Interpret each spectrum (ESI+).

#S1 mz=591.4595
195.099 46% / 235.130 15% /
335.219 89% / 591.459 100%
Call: Tentative composition C34H64NaO6+. This ion alone may not settle the call. (p = 0.67). Elutes at 376 s.
Fragment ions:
  591.459 precursor
  335.219 C18H32NaO4+
  235.130 C12H20NaO3+
  195.099 C9H16NaO3+

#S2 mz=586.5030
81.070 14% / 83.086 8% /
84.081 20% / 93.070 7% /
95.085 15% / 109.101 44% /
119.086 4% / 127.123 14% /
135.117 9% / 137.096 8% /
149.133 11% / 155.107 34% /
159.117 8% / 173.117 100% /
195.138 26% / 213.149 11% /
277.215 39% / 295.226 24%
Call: Tentative composition C34H68NO6+. This scan alone may not settle the call. (p = 0.88). Elutes at 369 s.
Fragment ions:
  295.226 C18H31O3+
  277.215 C18H29O2+
  213.149 C12H21O3+
  195.138 C12H19O2+
  173.117 C9H17O3+
  159.117 C12H15+
  155.107 C9H15O2+
  149.133 C11H17+
  137.096 C9H13O+
  135.117 C10H15+
  109.101 C8H13+
  95.085 C7H11+
  93.070 C7H9+
  83.086 C6H11+
  81.070 C6H9+

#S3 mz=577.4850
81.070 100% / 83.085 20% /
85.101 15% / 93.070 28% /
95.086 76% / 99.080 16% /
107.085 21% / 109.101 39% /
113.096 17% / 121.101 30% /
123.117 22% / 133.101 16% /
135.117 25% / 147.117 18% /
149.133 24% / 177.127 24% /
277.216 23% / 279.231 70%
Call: Tentative composition C36H65O5+. This scan alone may not settle the call. (p = 0.84). Elutes at 372 s.
Fragment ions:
  279.231 C18H31O2+
  277.216 C18H29O2+
  177.127 C12H17O+
  149.133 C11H17+
  147.117 C11H15+
  135.117 C10H15+
  133.101 C10H13+
  123.117 C9H15+
  121.101 C9H13+
  113.096 C7H13O+
  109.101 C8H13+
  107.085 C8H11+
  99.080 C6H11O+
  95.086 C7H11+
  93.070 C7H9+
  85.101 C6H13+
  83.085 C6H11+
  81.070 C6H9+

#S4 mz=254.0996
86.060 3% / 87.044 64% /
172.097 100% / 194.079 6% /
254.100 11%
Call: Tentatively 2-[acetyl(2-acetyloxyethyl)amino]ethyl acetate, CC(=O)OCCN(CCOC(C)=O)C(C)=O (C10H17NO5, [M+Na]+). Class: Carboxylic acids and derivatives. (p = 0.65). Elutes at 372 s.
Structure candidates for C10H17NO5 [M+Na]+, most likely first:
  2-[acetyl(2-acetyloxyethyl)amino]ethyl acetate, CC(=O)OCCN(CCOC(C)=O)C(C)=O 65%
  not listed 35%
Fragment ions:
  254.100 precursor
  194.079 C8H13NNaO3+ loss of C2H4O2
  172.097 C8H14NO3+ loss of C2H3NaO2
  87.044 C4H7O2+

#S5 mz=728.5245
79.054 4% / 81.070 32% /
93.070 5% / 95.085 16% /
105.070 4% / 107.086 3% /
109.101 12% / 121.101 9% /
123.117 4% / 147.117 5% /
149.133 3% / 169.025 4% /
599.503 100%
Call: Likely CCCCCC=CCC=CCCCCCCCC(=O)OCC(COP(=O)(O)OC)OC(=O)CCCCCCCC=CCC=CCCCCC or a close isomer (C40H71O8P, [M+NH4]+). (p = 0.73). Elutes at 354 s.
Structure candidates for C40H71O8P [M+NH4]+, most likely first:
  CCCCCC=CCC=CCCCCCCCC(=O)OCC(COP(=O)(O)OC)OC(=O)CCCCCCCC=CCC=CCCCCC 73%
  CCC=CCC=CCC=CCCCCCCCCCC(=O)OC(COC(=O)CCCCCCCC=CCCCCCC)COP(=O)(O)OC 3%
  not listed 24%
Fragment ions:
  599.503 C39H67O4+
  169.025 C4H10O5P+
  147.117 C11H15+
  123.117 C9H15+
  121.101 C9H13+
  109.101 C8H13+
  105.070 C8H9+
  95.085 C7H11+
  93.070 C7H9+
  81.070 C6H9+

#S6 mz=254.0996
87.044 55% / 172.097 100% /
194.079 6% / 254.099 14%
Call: Tentatively 2-[acetyl(2-acetyloxyethyl)amino]ethyl acetate, CC(=O)OCCN(CCOC(C)=O)C(C)=O (C10H17NO5, [M+Na]+). (p = 0.65). Elutes at 355 s.
Structure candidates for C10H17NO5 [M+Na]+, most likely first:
  2-[acetyl(2-acetyloxyethyl)amino]ethyl acetate, CC(=O)OCCN(CCOC(C)=O)C(C)=O 65%
  not listed 35%
Fragment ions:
  254.099 precursor
  194.079 C8H13NNaO3+ loss of C2H4O2
  172.097 C8H14NO3+ loss of C2H3NaO2
  87.044 C4H7O2+

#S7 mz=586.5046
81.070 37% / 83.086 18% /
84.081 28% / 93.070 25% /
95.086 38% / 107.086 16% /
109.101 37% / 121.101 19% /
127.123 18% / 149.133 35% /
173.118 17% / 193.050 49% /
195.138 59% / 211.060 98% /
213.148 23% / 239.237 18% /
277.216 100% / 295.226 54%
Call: Tentative composition C34H68NO6+. This scan alone may not settle the call. (p = 0.78). Elutes at 363 s.
Fragment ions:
  295.226 C18H31O3+
  277.216 C18H29O2+
  239.237 C16H31O+
  213.148 C12H21O3+
  195.138 C12H19O2+
  173.118 C9H17O3+
  149.133 C11H17+
  121.101 C9H13+
  109.101 C8H13+
  107.086 C8H11+
  95.086 C7H11+
  93.070 C7H9+
  83.086 C6H11+
  81.070 C6H9+

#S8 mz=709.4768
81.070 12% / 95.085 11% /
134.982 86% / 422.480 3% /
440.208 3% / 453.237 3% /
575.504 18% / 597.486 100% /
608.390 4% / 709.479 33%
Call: Likely formula C38H71O8P ([M+Na]+, ion C38H71NaO8P+). Class: Glycerophospholipids. (p = 0.98). Elutes at 359 s.
Structure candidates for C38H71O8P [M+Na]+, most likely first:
  CCCCCC=CCC=CCCCCCCCC(=O)OC(COC(=O)CCCCCCCCCCCCCCC)COP(=O)(O)OC 30%
  CCCCCC=CCC=CCCCCCCCC(=O)OCC(COP(=O)(O)OC)OC(=O)CCCCCCCCCCCCCCC (in silico) 5%
  CCCCCCC=CCC=CCCCCCCCC(=O)OC(COC(=O)CCCCCCCCCCCCCC)COP(=O)(O)OC 4%
  CCCCCC=CCC=CCCCCCCCCCC(=O)OC(COC(=O)CCCCCCCCCCCCC)COP(=O)(O)OC 3%
  not listed 58%
Fragment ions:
  709.479 precursor
  134.982 CH5NaO4P+
  95.085 C7H11+
  81.070 C6H9+

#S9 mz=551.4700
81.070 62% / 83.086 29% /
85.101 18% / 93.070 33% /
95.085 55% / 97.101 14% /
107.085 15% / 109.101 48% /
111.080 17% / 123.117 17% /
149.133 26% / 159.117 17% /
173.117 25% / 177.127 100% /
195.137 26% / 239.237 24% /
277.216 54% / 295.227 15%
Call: Tentative composition C34H63O5+. (p = 0.68). Elutes at 372 s.
Fragment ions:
  295.227 C18H31O3+
  277.216 C18H29O2+
  239.237 C16H31O+
  195.137 C12H19O2+
  177.127 C12H17O+
  173.117 C9H17O3+
  159.117 C12H15+
  149.133 C11H17+
  123.117 C9H15+
  111.080 C7H11O+
  109.101 C8H13+
  107.085 C8H11+
  97.101 C7H13+
  95.085 C7H11+
  93.070 C7H9+
  85.101 C6H13+
  83.086 C6H11+
  81.070 C6H9+

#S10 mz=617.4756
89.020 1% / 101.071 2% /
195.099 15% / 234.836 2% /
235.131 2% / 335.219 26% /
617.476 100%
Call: Tentative composition C36H66NaO6+. This scan alone may not settle the call. (p = 0.85). Elutes at 370 s.
Structure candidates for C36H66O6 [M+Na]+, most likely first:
  CCCCCCCCC=CCCCCCCCC(=O)OC1CC(=O)OC(CCCCC(C)CC(C)(O)CCC(C)O)C1 (in silico) 6%
  not listed 94%
Fragment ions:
  617.476 precursor
  335.219 C18H32NaO4+
  235.131 C12H20NaO3+
  195.099 C9H16NaO3+

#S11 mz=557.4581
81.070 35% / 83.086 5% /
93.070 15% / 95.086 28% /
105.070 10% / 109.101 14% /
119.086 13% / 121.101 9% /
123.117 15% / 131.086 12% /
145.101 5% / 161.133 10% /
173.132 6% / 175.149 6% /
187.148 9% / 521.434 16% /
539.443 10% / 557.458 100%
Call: Tentative composition C36H61O4+. (p = 0.70). Elutes at 361 s.
Fragment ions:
  557.458 precursor
  539.443 C36H59O3+ loss of H2O
  521.434 C36H57O2+ loss of 2 H2O
  187.148 C14H19+
  175.149 C13H19+
  173.132 C13H17+
  161.133 C12H17+
  145.101 C11H13+
  131.086 C10H11+
  123.117 C9H15+
  121.101 C9H13+
  119.086 C9H11+
  109.101 C8H13+
  105.070 C8H9+
  95.086 C7H11+
  93.070 C7H9+
  83.086 C6H11+
  81.070 C6H9+

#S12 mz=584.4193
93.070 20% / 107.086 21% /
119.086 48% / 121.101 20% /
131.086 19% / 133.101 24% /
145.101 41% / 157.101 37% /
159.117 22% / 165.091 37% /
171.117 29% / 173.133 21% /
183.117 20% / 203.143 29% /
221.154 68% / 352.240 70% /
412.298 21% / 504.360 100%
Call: Fragments with one fitting formula: 173.133 C13H17+, 171.117 C13H15+, 159.117 C12H15+, 157.101 C12H13+, 145.101 C11H13+, 133.101 C10H13+, 131.086 C10H11+, 121.101 C9H13+, 119.086 C9H11+, 107.086 C8H11+, 93.070 C7H9+. Elutes at 353 s.

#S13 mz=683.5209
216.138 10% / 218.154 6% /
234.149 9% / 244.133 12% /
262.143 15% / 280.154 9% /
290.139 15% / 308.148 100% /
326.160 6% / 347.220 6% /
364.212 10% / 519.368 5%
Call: Tentative composition C38H71N2O8+. (p = 0.58). Elutes at 366 s.
Fragment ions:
  364.212 C20H30NO5+
  326.160 C16H24NO6+
  308.148 C16H22NO5+
  290.139 C16H20NO4+
  280.154 C15H22NO4+
  262.143 C15H20NO3+
  244.133 C15H18NO2+
  234.149 C14H20NO2+
  218.154 C14H20NO+
  216.138 C14H18NO+

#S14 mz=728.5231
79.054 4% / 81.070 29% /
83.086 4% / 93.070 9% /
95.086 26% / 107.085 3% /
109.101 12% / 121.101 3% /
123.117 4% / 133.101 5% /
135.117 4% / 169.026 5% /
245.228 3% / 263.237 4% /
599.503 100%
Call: Likely CCCCCC=CCC=CCCCCCCCC(=O)OCC(COP(=O)(O)OC)OC(=O)CCCCCCCC=CCC=CCCCCC or a close isomer (C40H71O8P, [M+NH4]+). Class: Glycerophospholipids. (p = 0.74). Elutes at 377 s.
Structure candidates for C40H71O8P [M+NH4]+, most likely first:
  CCCCCC=CCC=CCCCCCCCC(=O)OCC(COP(=O)(O)OC)OC(=O)CCCCCCCC=CCC=CCCCCC 74%
  CCC=CCC=CCC=CCCCCCCCCCC(=O)OC(COC(=O)CCCCCCCC=CCCCCCC)COP(=O)(O)OC 3%
  not listed 23%
Fragment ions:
  599.503 C39H67O4+
  169.026 C4H10O5P+
  135.117 C10H15+
  133.101 C10H13+
  123.117 C9H15+
  109.101 C8H13+
  95.086 C7H11+
  93.070 C7H9+
  81.070 C6H9+

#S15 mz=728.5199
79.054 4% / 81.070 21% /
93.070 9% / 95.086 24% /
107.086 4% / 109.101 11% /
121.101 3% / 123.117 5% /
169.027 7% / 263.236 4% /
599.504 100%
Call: Likely CCCCCC=CCC=CCCCCCCCC(=O)OCC(COP(=O)(O)OC)OC(=O)CCCCCCCC=CCC=CCCCCC or a close isomer (C40H71O8P, [M+NH4]+). (p = 0.73). Elutes at 373 s.
Structure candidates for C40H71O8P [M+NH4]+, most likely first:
  CCCCCC=CCC=CCCCCCCCC(=O)OCC(COP(=O)(O)OC)OC(=O)CCCCCCCC=CCC=CCCCCC 73%
  CCC=CCC=CCC=CCCCCCCCCCC(=O)OC(COC(=O)CCCCCCCC=CCCCCCC)COP(=O)(O)OC 3%
  not listed 24%
Fragment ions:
  599.504 C39H67O4+
  169.027 C4H10O5P+
  123.117 C9H15+
  109.101 C8H13+
  95.086 C7H11+
  93.070 C7H9+
  81.070 C6H9+
  79.054 C6H7+

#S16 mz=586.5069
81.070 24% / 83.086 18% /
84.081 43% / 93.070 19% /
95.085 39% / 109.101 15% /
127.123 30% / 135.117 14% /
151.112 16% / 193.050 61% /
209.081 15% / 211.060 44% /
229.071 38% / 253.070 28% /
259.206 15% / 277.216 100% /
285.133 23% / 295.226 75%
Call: Tentative composition C34H68NO6+. This scan alone may not settle the call. (p = 0.75). Elutes at 361 s.
Fragment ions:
  295.226 C18H31O3+
  277.216 C18H29O2+
  259.206 C18H27O+
  209.081 C11H13O4+
  151.112 C10H15O+
  135.117 C10H15+
  109.101 C8H13+
  95.085 C7H11+
  93.070 C7H9+
  83.086 C6H11+
  81.070 C6H9+

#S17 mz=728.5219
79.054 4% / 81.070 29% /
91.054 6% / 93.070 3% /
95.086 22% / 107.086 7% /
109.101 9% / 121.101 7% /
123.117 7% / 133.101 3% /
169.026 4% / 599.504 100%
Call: Likely CCCCCC=CCC=CCCCCCCCC(=O)OCC(COP(=O)(O)OC)OC(=O)CCCCCCCC=CCC=CCCCCC or a close isomer (C40H71O8P, [M+NH4]+). (p = 0.74). Elutes at 364 s.
Structure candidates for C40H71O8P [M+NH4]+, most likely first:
  CCCCCC=CCC=CCCCCCCCC(=O)OCC(COP(=O)(O)OC)OC(=O)CCCCCCCC=CCC=CCCCCC 74%
  CCC=CCC=CCC=CCCCCCCCCCC(=O)OC(COC(=O)CCCCCCCC=CCCCCCC)COP(=O)(O)OC 3%
  not listed 23%
Fragment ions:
  599.504 C39H67O4+
  123.117 C9H15+
  121.101 C9H13+
  109.101 C8H13+
  107.086 C8H11+
  95.086 C7H11+
  91.054 C7H7+
  81.070 C6H9+

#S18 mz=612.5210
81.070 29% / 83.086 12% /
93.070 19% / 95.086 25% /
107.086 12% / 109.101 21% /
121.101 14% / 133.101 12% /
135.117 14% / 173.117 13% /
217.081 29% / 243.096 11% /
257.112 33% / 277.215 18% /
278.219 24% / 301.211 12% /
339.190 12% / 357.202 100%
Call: Tentative composition C36H70NO6+. This scan alone may not settle the call. Some main peaks are unassigned, so the spectrum may be mixed. Elutes at 367 s.

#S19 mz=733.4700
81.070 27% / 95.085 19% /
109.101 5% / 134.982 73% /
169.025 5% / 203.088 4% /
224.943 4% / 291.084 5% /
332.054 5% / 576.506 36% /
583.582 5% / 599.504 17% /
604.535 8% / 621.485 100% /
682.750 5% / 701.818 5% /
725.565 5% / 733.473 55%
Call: Tentative composition C40H69NaO8P+. The selected precursor is its M+2 isotope peak. (p = 0.59). Elutes at 352 s.

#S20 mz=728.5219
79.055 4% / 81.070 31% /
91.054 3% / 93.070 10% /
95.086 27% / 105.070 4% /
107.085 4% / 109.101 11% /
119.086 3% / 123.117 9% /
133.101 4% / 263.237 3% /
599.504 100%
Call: Likely CCCCCC=CCC=CCCCCCCCC(=O)OCC(COP(=O)(O)OC)OC(=O)CCCCCCCC=CCC=CCCCCC or a close isomer (C40H71O8P, [M+NH4]+). (p = 0.74). Elutes at 356 s.
Structure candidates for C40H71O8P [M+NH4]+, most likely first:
  CCCCCC=CCC=CCCCCCCCC(=O)OCC(COP(=O)(O)OC)OC(=O)CCCCCCCC=CCC=CCCCCC 74%
  CCC=CCC=CCC=CCCCCCCCCCC(=O)OC(COC(=O)CCCCCCCC=CCCCCCC)COP(=O)(O)OC 3%
  not listed 23%
Fragment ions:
  599.504 C39H67O4+
  123.117 C9H15+
  109.101 C8H13+
  95.086 C7H11+
  93.070 C7H9+
  81.070 C6H9+

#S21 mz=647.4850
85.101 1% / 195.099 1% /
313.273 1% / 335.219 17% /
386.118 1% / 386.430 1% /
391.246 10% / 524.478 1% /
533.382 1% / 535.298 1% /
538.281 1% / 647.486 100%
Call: Likely formula C37H68O7 ([M+Na]+, ion C37H68NaO7+). (p = 0.79). Elutes at 377 s.
Fragment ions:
  647.486 precursor
  533.382 C30H54NaO6+
  391.246 C21H36NaO5+
  335.219 C18H32NaO4+
  313.273 C19H37O3+
  195.099 C9H16NaO3+
  85.101 C6H13+

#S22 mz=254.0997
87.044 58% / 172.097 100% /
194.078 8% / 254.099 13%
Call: Tentatively 2-[acetyl(2-acetyloxyethyl)amino]ethyl acetate, CC(=O)OCCN(CCOC(C)=O)C(C)=O (C10H17NO5, [M+Na]+). (p = 0.65). Elutes at 366 s.
Structure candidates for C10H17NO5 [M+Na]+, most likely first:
  2-[acetyl(2-acetyloxyethyl)amino]ethyl acetate, CC(=O)OCCN(CCOC(C)=O)C(C)=O 65%
  not listed 35%
Fragment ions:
  254.099 precursor
  194.078 C8H13NNaO3+ loss of C2H4O2
  172.097 C8H14NO3+ loss of C2H3NaO2
  87.044 C4H7O2+

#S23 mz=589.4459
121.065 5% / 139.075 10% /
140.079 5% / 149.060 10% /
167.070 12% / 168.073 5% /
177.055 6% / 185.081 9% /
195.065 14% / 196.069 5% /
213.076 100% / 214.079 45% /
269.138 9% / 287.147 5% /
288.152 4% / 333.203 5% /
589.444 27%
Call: Tentative composition C34H62NaO6+. This scan alone may not settle the call. (p = 0.64). Elutes at 362 s.
Fragment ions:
  589.444 precursor
  333.203 C18H30NaO4+
  213.076 C10H13O5+
  195.065 C10H11O4+
  185.081 C9H13O4+
  177.055 C10H9O3+
  167.070 C9H11O3+
  149.060 C9H9O2+
  139.075 C8H11O2+
  121.065 C8H9O+

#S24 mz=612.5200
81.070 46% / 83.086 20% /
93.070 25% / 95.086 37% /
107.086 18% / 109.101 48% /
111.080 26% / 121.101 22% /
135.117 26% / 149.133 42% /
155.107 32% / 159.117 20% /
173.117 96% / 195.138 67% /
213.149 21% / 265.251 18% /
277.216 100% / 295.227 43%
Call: Tentative composition C36H70NO6+. (p = 0.65). Elutes at 373 s.
Fragment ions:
  295.227 C18H31O3+
  277.216 C18H29O2+
  265.251 C18H33O+
  213.149 C12H21O3+
  195.138 C12H19O2+
  173.117 C9H17O3+
  159.117 C12H15+
  155.107 C9H15O2+
  149.133 C11H17+
  135.117 C10H15+
  121.101 C9H13+
  111.080 C7H11O+
  109.101 C8H13+
  107.086 C8H11+
  95.086 C7H11+
  93.070 C7H9+
  83.086 C6H11+
  81.070 C6H9+

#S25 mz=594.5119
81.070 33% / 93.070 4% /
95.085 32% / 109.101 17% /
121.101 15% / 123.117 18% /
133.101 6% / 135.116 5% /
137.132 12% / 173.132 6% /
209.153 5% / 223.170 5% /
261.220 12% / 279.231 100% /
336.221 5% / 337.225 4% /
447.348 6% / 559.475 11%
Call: Tentative composition C36H68NO5+. (p = 0.51). Elutes at 375 s.
Fragment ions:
  559.475 C36H63O4+ loss of H2O + NH3
  279.231 C18H31O2+
  261.220 C18H29O+
  223.170 C14H23O2+
  209.153 C13H21O2+
  173.132 C13H17+
  137.132 C10H17+
  135.116 C10H15+
  133.101 C10H13+
  123.117 C9H15+
  121.101 C9H13+
  109.101 C8H13+
  95.085 C7H11+
  81.070 C6H9+

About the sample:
Organism: Zea mays, Bacillus subtilis
MS platform: Q-Exactive
Preparation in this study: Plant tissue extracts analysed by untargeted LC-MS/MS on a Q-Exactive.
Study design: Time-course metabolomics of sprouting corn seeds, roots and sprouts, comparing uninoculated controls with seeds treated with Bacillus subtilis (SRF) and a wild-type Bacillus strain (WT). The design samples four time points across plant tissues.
Sample: material: seed; time: time point T2
Study: Corn Time Laps II
